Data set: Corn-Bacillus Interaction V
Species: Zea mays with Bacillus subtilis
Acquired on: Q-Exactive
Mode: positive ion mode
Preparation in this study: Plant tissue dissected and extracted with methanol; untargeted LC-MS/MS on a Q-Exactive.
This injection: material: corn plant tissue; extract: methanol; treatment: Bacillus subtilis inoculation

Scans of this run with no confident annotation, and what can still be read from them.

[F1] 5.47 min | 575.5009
small: m/z 447.3463 [C28H47O4+]
medium: m/z 123.1166 [C9H15+],109.1012 [C8H13+],97.1011 [C7H13+],93.0699 [C7H9+],85.1013 [C6H13+],83.0856 [C6H11+]
large: m/z 575.5008 [precursor],95.0855 [C7H11+],81.0700 [C6H9+]
ID: Tentative composition C37H67O4+. This spectrum alone may not be enough to confirm it. Estimated probability 0.52.

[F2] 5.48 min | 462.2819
small: m/z 403.2646,350.1568 [C16H25NNaO6+],290.1356 [C14H21NNaO4+],226.1440 [C12H20NO3+],213.1121 [C11H17O4+],181.1222 [C11H17O2+],93.0708 [C7H9+]
medium: m/z 402.2611 [C22H37NNaO4+],208.1332 [C12H18NO2+]
large: m/z 462.2823 [precursor]
ID: Ion C24H41NNaO6+, likely [M+Na]+ of C24H41NO6; structure open. This scan alone may not settle the call. Estimated probability 0.74.

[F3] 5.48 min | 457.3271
small: m/z 209.1367,107.0491 [C7H7O+]
medium: m/z 268.1539 [C14H22NO4+],227.1471,190.1226 [C12H16NO+],181.1223 [C11H17O2+],163.1118 [C11H15O+],162.1277 [C11H16N+]
large: m/z 226.1439 [C12H20NO3+],208.1332 [C12H18NO2+]
ID: Tentative composition C24H45N2O6+. This ion alone may not settle the call. Estimated probability 0.80.

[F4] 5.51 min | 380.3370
small: m/z 364.3143,177.1122,151.0964 [C6H15O4+],107.0702 [C4H11O3+],90.0632
medium: m/z 363.3107 [C20H43O5+],195.1226 [C8H19O5+],133.0859,85.1012 [C6H13+]
large: m/z 89.0597
ID: [M+NH4]+ of C20H42O5; probably 3,6,9,12-Tetraoxatetracosan-1-ol, CCCCCCCCCCCCOCCOCCOCCOCCO or a near isomer. Likely class: Organooxygen compounds. Estimated probability 0.82.
Possible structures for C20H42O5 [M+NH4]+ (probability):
3,6,9,12-Tetraoxatetracosan-1-ol, CCCCCCCCCCCCOCCOCCOCCOCCO, p=0.82
2-[2-[2-[2-(3-methylundecoxy)ethoxy]ethoxy]ethoxy]ethanol, CCCCCCCCC(C)CCOCCOCCOCCOCCO, p=0.06
other, p=0.12

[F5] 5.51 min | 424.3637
small: m/z 384.2282,326.2747,177.1141
medium: m/z 408.4272,407.3375 [C22H47O6+],383.2202,365.1997,239.1489 [C10H23O6+]
large: m/z 133.0859,89.0598
ID: [M+NH4]+ of C22H46O6; probably Laureth-5, CCCCCCCCCCCCOCCOCCOCCOCCOCCO or a near isomer. Likely class: Organooxygen compounds. Estimated probability 0.75.
Possible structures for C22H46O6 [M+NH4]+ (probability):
Laureth-5, CCCCCCCCCCCCOCCOCCOCCOCCOCCO, p=0.75
other, p=0.25

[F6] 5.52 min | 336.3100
small: m/z 109.1011 [C8H13+],97.1012 [C7H13+],95.0855 [C7H11+],85.1013 [C6H13+],83.0857 [C6H11+],81.0701 [C6H9+]
medium: m/z 319.2924,133.0859
large: m/z 151.0964 [C6H15O4+],89.0597
ID: Tentatively Triethylene Glycol Monododecyl Ether, CCCCCCCCCCCCOCCOCCOCCO or a related isomer (C18H38O4, [M+NH4]+). Likely class: Organooxygen compounds. Estimated probability 0.69.
Possible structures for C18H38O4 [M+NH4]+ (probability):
Triethylene Glycol Monododecyl Ether, CCCCCCCCCCCCOCCOCCOCCO, p=0.69
other, p=0.31

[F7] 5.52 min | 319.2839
small: m/z 252.8802,109.1020 [C8H13+],107.0707 [C4H11O3+],97.1018 [C7H13+],81.0704 [C6H9+]
medium: m/z 151.0967 [C6H15O4+],133.0880,85.1013 [C6H13+]
large: m/z 184.8888,89.0598
ID: Tentatively Triethylene Glycol Monododecyl Ether, CCCCCCCCCCCCOCCOCCOCCO or a related isomer (C18H38O4, [M+H]+). Likely class: Organooxygen compounds. Estimated probability 0.70.
Possible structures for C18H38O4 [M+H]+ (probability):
Triethylene Glycol Monododecyl Ether, CCCCCCCCCCCCOCCOCCOCCO, p=0.70
other, p=0.30

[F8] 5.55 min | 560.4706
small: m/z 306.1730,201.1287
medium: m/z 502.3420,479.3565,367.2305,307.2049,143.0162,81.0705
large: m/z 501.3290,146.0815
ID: Tentative composition C32H66NO4S+. This scan alone may not settle the call.

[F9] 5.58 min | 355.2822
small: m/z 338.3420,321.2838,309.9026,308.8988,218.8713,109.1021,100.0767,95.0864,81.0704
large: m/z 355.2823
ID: Ion formula C21H39O4+; adduct and structure open. This scan alone may not settle the call.

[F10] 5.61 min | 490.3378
small: m/z 327.2316 [C22H31O2+],265.1431 [C15H21O4+],186.0843,183.0652 [C9H11O4+],121.0647 [C8H9O+]
medium: m/z 241.1433 [C13H21O4+],173.1325 [C13H17+],167.0702 [C9H11O3+],139.0753 [C8H11O2+]
large: m/z 185.0808 [C9H13O4+]
ID: Ion C25H48NO8+, likely [M+NH4]+ of C25H44O8; structure open. Likely class: Carboxylic acids and derivatives. Estimated probability 0.90.

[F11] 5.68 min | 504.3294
small: m/z 445.3121,392.2047 [C19H31NNaO6+],388.2444 [C21H35NNaO4+],332.1823 [C17H27NNaO4+],254.1385 [C13H20NO4+],236.1280 [C13H18NO3+],208.1365,190.1226 [C12H16NO+]
medium: m/z 444.3080 [C25H43NNaO4+]
large: m/z 504.3291 [precursor]
ID: Tentative composition C27H47NNaO6+. Estimated probability 0.61.

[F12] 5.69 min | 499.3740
small: m/z 335.2189 [C15H31N2O6+],237.1313,218.1175 [C13H16NO2+],163.1118 [C11H15O+]
medium: m/z 310.2003 [C17H28NO4+],255.1417,208.1331 [C12H18NO2+],190.1225 [C12H16NO+]
large: m/z 254.1384 [C13H20NO4+],236.1280 [C13H18NO3+]
ID: Tentative composition C27H51N2O6+. Estimated probability 0.61.

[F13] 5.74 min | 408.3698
small: m/z 392.3450,250.1777,177.1120,107.0714,81.0186 [CH5O4+]
medium: m/z 391.3413 [C22H47O5+],195.1227 [C8H19O5+],133.0859,85.1012 [C6H13+]
large: m/z 89.0597
ID: Tentatively 2-[2-[2-(2-tetradecoxyethoxy)ethoxy]ethoxy]ethanol, CCCCCCCCCCCCCCOCCOCCOCCOCCO or a related isomer (C22H46O5, [M+NH4]+). Likely class: Organooxygen compounds. Estimated probability 0.68.
Possible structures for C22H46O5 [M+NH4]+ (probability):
2-[2-[2-(2-tetradecoxyethoxy)ethoxy]ethoxy]ethanol, CCCCCCCCCCCCCCOCCOCCOCCOCCO, p=0.68
other, p=0.32

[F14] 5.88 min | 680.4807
medium: m/z 663.4535 [C42H64O4P+],608.3943,607.3907 [C38H56O4P+],552.3312,551.3280 [C34H48O4P+],496.2687,440.2062,383.1405 [C22H24O4P+]
large: m/z 495.2656 [C30H40O4P+],439.2030 [C26H32O4P+]
ID: [M+NH4]+ of C42H63O4P, probably Tris(2,4-di-tert-butylphenyl)phosphate, CC(C)(C)c1ccc(OP(=O)(Oc2ccc(C(C)(C)C)cc2C(C)(C)C)Oc2ccc(C(C)(C)C)cc2C(C)(C)C)c(C(C)(C)C)c1. Likely class: Organic phosphoric acids and derivatives. Estimated probability 0.83.
Possible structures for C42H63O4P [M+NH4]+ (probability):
Tris(2,4-di-tert-butylphenyl)phosphate, CC(C)(C)c1ccc(OP(=O)(Oc2ccc(C(C)(C)C)cc2C(C)(C)C)Oc2ccc(C(C)(C)C)cc2C(C)(C)C)c(C(C)(C)C)c1, p=0.83
other, p=0.17

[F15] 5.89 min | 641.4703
small: m/z 281.1575,268.2632 [C17H34NO+],244.1330 [C15H18NO2+],235.1325 [C14H19O3+]
medium: m/z 624.5925,298.1642 [C15H24NO5+],262.1433 [C15H20NO3+],234.1487 [C14H20NO2+],216.1383 [C14H18NO+]
large: m/z 280.1538 [C15H22NO4+]
ID: Tentative composition C35H65N2O8+. Estimated probability 0.67.

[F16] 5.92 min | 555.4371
small: m/z 237.1314,218.1176 [C13H16NO2+],181.1223 [C11H17O2+],163.1117 [C11H15O+],162.1277 [C11H16N+]
medium: m/z 255.1417,208.1331 [C12H18NO2+],190.1225 [C12H16NO+]
large: m/z 254.1384 [C13H20NO4+],236.1279 [C13H18NO3+]
ID: Tentative composition C31H59N2O6+. Estimated probability 0.57.

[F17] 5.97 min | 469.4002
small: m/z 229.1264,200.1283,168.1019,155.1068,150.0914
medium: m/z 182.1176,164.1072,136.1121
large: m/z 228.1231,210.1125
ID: Formula candidates: C27H53N2O4+ 0.52. Top candidate: [M+H]+ of C27H52N2O4. If C27H53N2O4+: main product ions: 228.1231 C11H18NO4+, 210.1125 C11H16NO3+, 200.1283 C10H18NO3+, 182.1176 C10H16NO2+, 168.1019 C9H14NO2+, 164.1072 C10H14NO+, 155.1068 C9H15O2+, 150.0914 C9H12NO+, 136.1121 C9H14N+.

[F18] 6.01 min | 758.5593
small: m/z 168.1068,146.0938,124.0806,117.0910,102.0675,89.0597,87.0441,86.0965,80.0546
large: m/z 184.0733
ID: Tentative composition C42H79NO8P+. What was isolated is the M+2 isotope of that ion. Estimated probability 0.59.

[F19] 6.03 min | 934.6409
medium: m/z 563.2274,528.3034,416.1784,219.1744 [C15H23O+ from *Cc1cc(C(C)(C)C)c(O)c(C(C)(C)C)c1],107.0491 [C7H7O+ hydroxybenzyl],83.0492 [C5H7O+]
large: m/z 527.3000 [C31H43O7+],471.2373 [C27H35O7+],415.1750 [C23H27O7+],163.1117 [C11H15O+]
ID: [M+NH4]+ of C56H84O10, probably CC(C)(C)c1cc(CCC(=O)OCC(CO)(COC(=O)CCc2cc(C(C)(C)C)c(O)c(C(C)(C)C)c2)COC(=O)CCc2cc(C(C)(C)C)c(O)c(C(C)(C)C)c2)cc(C(C)(C)C)c1O. Estimated probability 0.75.
Possible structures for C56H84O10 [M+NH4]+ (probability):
CC(C)(C)c1cc(CCC(=O)OCC(CO)(COC(=O)CCc2cc(C(C)(C)C)c(O)c(C(C)(C)C)c2)COC(=O)CCc2cc(C(C)(C)C)c(O)c(C(C)(C)C)c2)cc(C(C)(C)C)c1O, p=0.75
other, p=0.25

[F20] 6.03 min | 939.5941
medium: m/z 219.1743 [C15H23O+],175.1352,146.0937,133.0859,124.0806,117.0910 [C6H13O2+],102.0676,89.0597,87.0441 [C4H7O2+]
large: m/z 939.5952 [precursor]
ID: Ion C56H84NaO10+, likely [M+Na]+ of C56H84O10; structure open. This scan alone may not settle the call. Estimated probability 0.73.
Possible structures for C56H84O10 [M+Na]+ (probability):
CC(C)(C)c1cc(CCC(=O)OCC(CO)(COC(=O)CCc2cc(C(C)(C)C)c(O)c(C(C)(C)C)c2)COC(=O)CCc2cc(C(C)(C)C)c(O)c(C(C)(C)C)c2)cc(C(C)(C)C)c1O, p=0.36
other, p=0.64

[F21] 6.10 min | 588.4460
small: m/z 269.1379 [C14H21O5+],214.0791,195.0652 [C10H11O4+],185.0808 [C9H13O4+],177.0545 [C10H9O3+],167.0703 [C9H11O3+],149.0598 [C9H9O2+],139.0753 [C8H11O2+],121.0648 [C8H9O+]
large: m/z 213.0757 [C10H13O5+]
ID: Ion C32H62NO8+, likely [M+NH4]+ of C32H58O8; structure open. Likely class: Carboxylic acids and derivatives. Estimated probability 0.88.
Possible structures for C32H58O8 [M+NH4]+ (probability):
tris(2-ethylhexyl) 2-acetyloxypropane-1,2,3-tricarboxylate, CCCCC(CC)COC(=O)CC(CC(=O)OCC(CC)CCCC)(OC(C)=O)C(=O)OCC(CC)CCCC, p=0.27
other, p=0.73

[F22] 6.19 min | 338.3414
medium: m/z 321.3148 [C22H41O+],303.3038 [C22H39+],135.1167 [C10H15+],111.1168 [C8H15+],109.1012 [C8H13+],95.0855 [C7H11+],81.0700 [C6H9+]
large: m/z 338.3413 [precursor],97.1012 [C7H13+],83.0856 [C6H11+]
ID: Ion C22H44NO+, likely [M+H]+ of C22H43NO; structure open. Likely class: Fatty Acyls. Estimated probability 0.98.

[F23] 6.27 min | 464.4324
small: m/z 448.4165,177.1122,151.0983,129.9890,107.0715
medium: m/z 447.4121,195.1226 [C8H19O5+],133.0859,85.1013 [C6H13+]
large: m/z 89.0597
ID: Tentatively 2-[2-[2-(2-octadecoxyethoxy)ethoxy]ethoxy]ethanol, CCCCCCCCCCCCCCCCCCOCCOCCOCCOCCO or a related isomer (C26H54O5, [M+NH4]+). Likely class: Organooxygen compounds. Estimated probability 0.69.
Possible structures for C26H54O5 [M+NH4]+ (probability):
2-[2-[2-(2-octadecoxyethoxy)ethoxy]ethoxy]ethanol, CCCCCCCCCCCCCCCCCCOCCOCCOCCOCCO, p=0.69
other, p=0.31

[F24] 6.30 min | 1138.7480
medium: m/z 732.4166,731.4156 [C44H59O9+],729.2904 [C41H45O12+],675.3524 [C40H51O9+],619.2905,564.2307,107.0491 [C7H7O+]
large: m/z 563.2272,219.1744 [C15H23O+],163.1118 [C11H15O+]
ID: Tentative composition C69H104NO12+. Estimated probability 0.55.
Possible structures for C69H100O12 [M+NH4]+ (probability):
CC(C)(C)c1cc(CCC(=O)OC(OC(=O)CCc2cc(C(C)(C)C)c(O)c(C(C)(C)C)c2)(OC(=O)CCc2cc(C(C)(C)C)c(O)c(C(C)(C)C)c2)OC(=O)CCc2cc(C(C)(C)C)c(O)c(C(C)(C)C)c2)cc(C(C)(C)C)c1O, p=0.11
CC(C)(C)c1cc(CCC(=O)OCC(COC(=O)CCc2cc(C(C)(C)C)c(O)c(C(C)(C)C)c2)(COC(=O)CCc2cc(C(C)(C)C)c(O)c(C(C)(C)C)c2)COC(=O)CCc2cc(C(C)(C)C)c(O)c(C(C)(C)C)c2)ccc1O, p=0.09
other, p=0.80

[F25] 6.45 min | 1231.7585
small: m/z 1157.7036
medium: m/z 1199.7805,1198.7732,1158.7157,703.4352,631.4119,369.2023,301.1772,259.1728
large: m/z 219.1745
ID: No confident match or formula.

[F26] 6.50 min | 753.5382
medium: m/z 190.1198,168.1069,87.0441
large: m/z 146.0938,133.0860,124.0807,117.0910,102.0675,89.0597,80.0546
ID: Not annotated.

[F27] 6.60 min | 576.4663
small: m/z 531.4073 [C30H59O5S+],345.2095,291.1983 [C15H31O3S+],273.1879 [C15H29O2S+],123.0110 [C3H7O3S+],111.1168 [C8H15+],97.1012 [C7H13+],85.1012 [C6H13+],77.0057 [C2H5OS+]
large: m/z 105.0005 [C3H5O2S+]
ID: Ion C32H66NO5S+, likely [M+NH4]+ of C32H62O5S; structure open. Likely class: Carboxylic acids and derivatives. Estimated probability 0.81.
Possible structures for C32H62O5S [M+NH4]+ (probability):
CCCCCCCCCCCCCCOC(=O)CCS(=O)CCC(=O)OCCCCCCCCCCCC (in silico), p=0.19
other, p=0.81

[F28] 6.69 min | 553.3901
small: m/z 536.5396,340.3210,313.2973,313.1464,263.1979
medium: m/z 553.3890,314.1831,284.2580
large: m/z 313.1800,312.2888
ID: Tentative composition C30H58NaO5S+. This scan alone may not settle the call.

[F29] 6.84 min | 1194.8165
small: m/z 731.4143 [C44H59O9+],564.2303,220.1776,149.0596 [C9H9O2+]
medium: m/z 675.3520 [C40H51O9+],619.2894,563.2271,163.1116 [C11H15O+],107.0490 [C7H7O+ hydroxybenzyl]
large: m/z 219.1742 [C15H23O+ from *Cc1cc(C(C)(C)C)c(O)c(C(C)(C)C)c1]
ID: [M+NH4]+ of C73H108O12, probably Antioxidant 1010, CC(C)(C)c1cc(CCC(=O)OCC(COC(=O)CCc2cc(C(C)(C)C)c(O)c(C(C)(C)C)c2)(COC(=O)CCc2cc(C(C)(C)C)c(O)c(C(C)(C)C)c2)COC(=O)CCc2cc(C(C)(C)C)c(O)c(C(C)(C)C)c2)cc(C(C)(C)C)c1O. Estimated probability 0.84.
Possible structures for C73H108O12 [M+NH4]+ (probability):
Antioxidant 1010, CC(C)(C)c1cc(CCC(=O)OCC(COC(=O)CCc2cc(C(C)(C)C)c(O)c(C(C)(C)C)c2)(COC(=O)CCc2cc(C(C)(C)C)c(O)c(C(C)(C)C)c2)COC(=O)CCc2cc(C(C)(C)C)c(O)c(C(C)(C)C)c2)cc(C(C)(C)C)c1O, p=0.84
other, p=0.16

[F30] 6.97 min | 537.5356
small: m/z 537.5351 [precursor],300.3079,282.2491,282.2357,281.2657,129.9875
medium: m/z 299.3049 [C18H39N2O+],283.2816,281.2946 [C18H37N2+]
large: m/z 282.2779 [C18H36NO+]
ID: Tentatively N-[2-(hexadecanoylamino)ethyl]hexadecanamide, CCCCCCCCCCCCCCCC(=O)NCCNC(=O)CCCCCCCCCCCCCCC or a related isomer (C34H68N2O2, [M+H]+). Likely class: Fatty Acyls. Estimated probability 0.68.
Possible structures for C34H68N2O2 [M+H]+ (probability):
N-[2-(hexadecanoylamino)ethyl]hexadecanamide, CCCCCCCCCCCCCCCC(=O)NCCNC(=O)CCCCCCCCCCCCCCC, p=0.68
other, p=0.32
